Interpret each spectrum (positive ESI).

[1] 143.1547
143.155 (19, C8H19N2+ (precursor)), 121.966 (24), 120.981 (4), 115.119 (7), 114.115 (99), 113.108 (4), 103.956 (6), 102.971 (11), 101.116 (6), 101.071 (3), 100.112 (73, C6H14N+), 88.023 (4), 85.076 (7, C4H9N2+), 84.960 (100), 79.018 (8), 72.081 (18, C4H10N+), 62.930 (4), 56.965 (3)
Call: Ion C8H19N2+, likely [M+H]+ of C8H18N2; structure open. Confidence 0.75. Retention 212 s.

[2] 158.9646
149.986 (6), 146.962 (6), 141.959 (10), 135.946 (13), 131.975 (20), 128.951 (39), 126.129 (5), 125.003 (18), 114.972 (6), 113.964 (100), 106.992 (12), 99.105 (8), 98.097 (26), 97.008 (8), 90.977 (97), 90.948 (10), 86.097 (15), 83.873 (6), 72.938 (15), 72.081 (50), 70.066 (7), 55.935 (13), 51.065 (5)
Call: Likely inorganic or metal-containing ion. Confidence 0.80. Retention 212 s.

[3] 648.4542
521.682 (4), 449.288 (4), 421.006 (4), 395.310 (4), 232.748 (4), 197.960 (4), 164.148 (3), 161.117 (5, C8H17O3+), 147.102 (30, C7H15O3+), 143.107 (5, C8H15O2+), 133.086 (31, C6H13O3+), 128.075 (3), 103.076 (34, C5H11O2+), 101.060 (16, C5H9O2+), 96.877 (4), 91.892 (4), 89.060 (100, C4H9O2+), 87.081 (4), 87.044 (15, C4H7O2+), 85.065 (4), 73.029 (5, C3H5O2+), 59.050 (79, C3H7O+), 57.034 (4)
Call: Ion C30H66NO13+, likely [M+NH4]+ of C30H62O13; structure open. Confidence 0.85. Retention 215 s.

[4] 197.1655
197.165 (100, C11H21N2O+ (precursor)), 170.178 (13), 168.162 (7), 158.003 (9), 153.139 (29, C9H17N2+), 139.076 (10), 137.133 (17, C10H17+), 137.096 (11, C9H13O+), 127.087 (9, C6H11N2O+), 123.081 (11, C8H11O+), 121.102 (12, C9H13+), 109.101 (14, C8H13+), 94.113 (7), 91.893 (14), 91.890 (15), 86.085 (6), 81.070 (9, C6H9+), 74.097 (10, C4H12N+), 73.040 (22, C2H5N2O+), 71.049 (6, C4H7O+), 62.982 (26), 59.073 (8), 58.066 (12, C3H8N+)
Call: Best ion formula, uncertain: C11H21N2O+. This scan alone may not settle the call. Confidence 0.69. Retention 217 s.

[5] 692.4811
656.929 (4), 620.961 (4), 493.902 (4), 467.834 (4), 283.191 (4), 161.117 (4), 147.102 (20, C7H15O3+), 133.086 (38, C6H13O3+), 121.126 (3), 104.079 (4), 103.076 (31, C5H11O2+), 101.060 (13, C5H9O2+), 90.063 (6), 89.060 (100, C4H9O2+), 87.044 (15, C4H7O2+), 73.029 (4), 59.050 (60, C3H7O+), 57.034 (6, C3H5O+)
Call: Ion C32H70NO14+, likely [M+NH4]+ of C32H66O14; structure open. Confidence 0.72. Retention 217 s.

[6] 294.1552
203.092 (17, C9H15O5+), 171.138 (6, C10H19O2+), 158.964 (9), 158.053 (9), 157.050 (100, C7H9O4+), 133.050 (6, C5H9O4+), 129.019 (6, C5H5O4+), 90.977 (21), 80.948 (4)
Call: [M+NH4]+ of C12H20O7, probably Triethyl citrate, CCOC(=O)CC(O)(CC(=O)OCC)C(=O)OCC. Confidence 0.89. Retention 220 s.
Chance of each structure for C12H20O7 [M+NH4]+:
89% Triethyl citrate, CCOC(=O)CC(O)(CC(=O)OCC)C(=O)OCC
11% other

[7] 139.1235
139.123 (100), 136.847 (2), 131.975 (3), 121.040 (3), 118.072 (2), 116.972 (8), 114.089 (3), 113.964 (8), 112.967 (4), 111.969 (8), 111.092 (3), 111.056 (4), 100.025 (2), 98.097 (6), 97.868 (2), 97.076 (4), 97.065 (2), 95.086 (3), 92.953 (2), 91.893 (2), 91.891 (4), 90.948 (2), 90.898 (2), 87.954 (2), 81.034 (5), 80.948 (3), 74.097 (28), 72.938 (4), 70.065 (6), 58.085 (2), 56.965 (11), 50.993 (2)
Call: Best ion formula, uncertain: C8H15N2+. This spectrum alone may not be enough to confirm it. Retention 221 s.

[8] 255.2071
255.207 (76, C14H27N2O2+ (precursor)), 232.928 (16), 225.196 (47, C13H25N2O+), 214.181 (15, C12H24NO2+), 195.102 (13), 182.155 (10, C11H20NO+), 179.107 (8), 167.086 (16), 165.164 (100, C12H21+), 159.117 (11, C12H15+), 144.126 (7), 141.103 (17, C7H13N2O+), 135.117 (14, C10H15+), 128.954 (9), 123.117 (33, C9H15+), 121.101 (10, C9H13+), 111.080 (9, C7H11O+), 111.044 (9, C6H7O2+), 109.101 (37, C8H13+), 95.086 (33, C7H11+), 91.892 (10), 89.060 (9), 81.070 (20, C6H9+), 80.948 (10), 67.055 (7, C5H7+), 57.070 (7, C4H9+), 51.926 (6)
Call: Best ion formula, uncertain: C14H27N2O2+. Confidence 0.85. Retention 223 s.

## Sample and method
Organism or sample type: Homo sapiens
Mass spectrometer: Q Exactive
Study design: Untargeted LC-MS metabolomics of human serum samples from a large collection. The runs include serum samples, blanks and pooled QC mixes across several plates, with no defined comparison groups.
Material: serum
Data set: U19 T1000 Serum Untargeted Metabolomics
Keywords: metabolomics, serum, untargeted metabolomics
